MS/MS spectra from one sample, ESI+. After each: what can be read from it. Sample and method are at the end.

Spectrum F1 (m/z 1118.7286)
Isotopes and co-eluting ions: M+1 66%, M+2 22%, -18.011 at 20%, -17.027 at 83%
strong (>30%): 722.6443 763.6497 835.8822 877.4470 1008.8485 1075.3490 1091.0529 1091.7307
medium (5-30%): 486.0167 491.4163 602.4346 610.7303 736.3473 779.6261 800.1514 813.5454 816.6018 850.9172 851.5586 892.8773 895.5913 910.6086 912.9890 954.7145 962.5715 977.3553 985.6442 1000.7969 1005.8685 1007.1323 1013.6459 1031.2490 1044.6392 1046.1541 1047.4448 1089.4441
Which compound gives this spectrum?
Tentative composition C60H96N9O11+. This ion alone may not settle the call. Much of the strong signal is not assigned to this ion. Observed at 49.6 min. Energy setting: 35.

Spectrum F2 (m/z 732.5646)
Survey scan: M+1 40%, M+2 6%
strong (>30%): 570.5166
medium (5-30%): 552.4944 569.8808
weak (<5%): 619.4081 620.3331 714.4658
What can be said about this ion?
Tentative composition C40H78NO10+. Observed at 50.4 min. Energy setting: 35.
Assigned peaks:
552.4944: C34H66NO4+ (C6H12O6 lost)

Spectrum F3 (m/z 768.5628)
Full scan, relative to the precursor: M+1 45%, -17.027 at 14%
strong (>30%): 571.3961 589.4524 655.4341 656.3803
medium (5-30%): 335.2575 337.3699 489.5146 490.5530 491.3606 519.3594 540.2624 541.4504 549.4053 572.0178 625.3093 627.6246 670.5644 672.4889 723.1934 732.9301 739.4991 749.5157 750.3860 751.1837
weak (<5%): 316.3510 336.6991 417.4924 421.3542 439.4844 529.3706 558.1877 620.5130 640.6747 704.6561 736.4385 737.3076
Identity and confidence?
A weak lead: HexCer 37:4;O4, C43H77NO10, [M+H]+. This scan alone may not settle the call. Observed at 51.1 min. Energy setting: 35.
Assigned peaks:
335.2575: C21H35O3+
439.4844: C30H63O+
529.3706: C29H53O8+
541.4504: C32H61O6+
620.5130: C34H70NO8+ (C9H8O2 lost)
670.5644: C39H76NO7+ (C4H2O3 lost)
672.4889: C40H66NO7+ (C3H12O3 lost)

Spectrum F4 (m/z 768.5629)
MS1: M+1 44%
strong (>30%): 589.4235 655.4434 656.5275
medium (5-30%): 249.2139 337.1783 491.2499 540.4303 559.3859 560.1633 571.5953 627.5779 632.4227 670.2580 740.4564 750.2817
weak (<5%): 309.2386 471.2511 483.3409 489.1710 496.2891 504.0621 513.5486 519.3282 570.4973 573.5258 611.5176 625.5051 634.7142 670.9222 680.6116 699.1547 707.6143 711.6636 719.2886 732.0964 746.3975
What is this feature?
A weak lead: HexCer 37:4;O4, C43H77NO10, [M+H]+. This scan alone may not settle the call. Observed at 51.1 min. Energy setting: 35.
Assigned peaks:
337.1783: C22H25O3+
540.4303: C31H58NO6+
559.3859: C30H55O9+
573.5258: C38H69O3+ (C5H9NO7 lost)
625.5051: C37H69O7+ (C6H9NO3 lost)
655.4434: C36H63O10+ (C7H15N lost)
656.5275: C41H70NO5+ (C2H8O5 lost)

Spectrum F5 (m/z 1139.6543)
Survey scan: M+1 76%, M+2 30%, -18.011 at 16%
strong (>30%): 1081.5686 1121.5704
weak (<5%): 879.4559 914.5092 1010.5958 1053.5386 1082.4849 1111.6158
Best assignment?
Likely Aureobasidin A, CCC(C)C1NC(=O)C2CCCN2C(=O)C(Cc2ccccc2)N(C)C(=O)C(Cc2ccccc2)NC(=O)C(C(C)C)N(C)C(=O)C(C(C)CC)OC(=O)C(C(C)(C)O)N(C)C(=O)C(CC(C)C)NC(=O)C(C(C)C)N(C)C1=O or a close isomer (C60H92N8O11, [M+K]+). This ion alone may not settle the call. Observed at 51.1 min. Energy setting: 35.
Assigned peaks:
1081.5686: C56H82KN8O11+ (C4H10 lost)

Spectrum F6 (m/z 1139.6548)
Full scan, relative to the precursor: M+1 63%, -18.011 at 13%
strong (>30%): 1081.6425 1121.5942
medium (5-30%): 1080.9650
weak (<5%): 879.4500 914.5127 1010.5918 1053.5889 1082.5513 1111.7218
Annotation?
Likely Aureobasidin A, CCC(C)C1NC(=O)C2CCCN2C(=O)C(Cc2ccccc2)N(C)C(=O)C(Cc2ccccc2)NC(=O)C(C(C)C)N(C)C(=O)C(C(C)CC)OC(=O)C(C(C)(C)O)N(C)C(=O)C(CC(C)C)NC(=O)C(C(C)C)N(C)C1=O or a close isomer (C60H92N8O11, [M+K]+). This ion alone may not settle the call. Observed at 51.2 min. Energy setting: 35.

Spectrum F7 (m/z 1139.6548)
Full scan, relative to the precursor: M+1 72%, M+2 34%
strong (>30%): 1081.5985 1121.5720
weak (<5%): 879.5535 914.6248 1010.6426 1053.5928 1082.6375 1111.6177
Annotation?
Likely Aureobasidin A, CCC(C)C1NC(=O)C2CCCN2C(=O)C(Cc2ccccc2)N(C)C(=O)C(Cc2ccccc2)NC(=O)C(C(C)C)N(C)C(=O)C(C(C)CC)OC(=O)C(C(C)(C)O)N(C)C(=O)C(CC(C)C)NC(=O)C(C(C)C)N(C)C1=O or a close isomer (C60H92N8O11, [M+K]+). This ion alone may not settle the call. Observed at 51.2 min. Energy setting: 35.
Assigned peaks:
1081.5985: C58H86KN6O11+ (C2H6N2 lost)

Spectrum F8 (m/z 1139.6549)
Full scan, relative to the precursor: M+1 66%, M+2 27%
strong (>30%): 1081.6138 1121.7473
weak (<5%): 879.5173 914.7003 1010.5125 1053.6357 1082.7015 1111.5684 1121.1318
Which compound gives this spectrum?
Likely Aureobasidin A, CCC(C)C1NC(=O)C2CCCN2C(=O)C(Cc2ccccc2)N(C)C(=O)C(Cc2ccccc2)NC(=O)C(C(C)C)N(C)C(=O)C(C(C)CC)OC(=O)C(C(C)(C)O)N(C)C(=O)C(CC(C)C)NC(=O)C(C(C)C)N(C)C1=O or a close isomer (C60H92N8O11, [M+K]+). This ion alone may not settle the call. Observed at 51.2 min. Energy setting: 35.

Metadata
Study organism: Brassica oleracea var. capitata
Mass spectrometer: LTQ-FT (Thermo Fisher Scientific)
Run details: tissue: leaf; cultivar: Kanroku; organism: Brassica oleracea var. capitata
Data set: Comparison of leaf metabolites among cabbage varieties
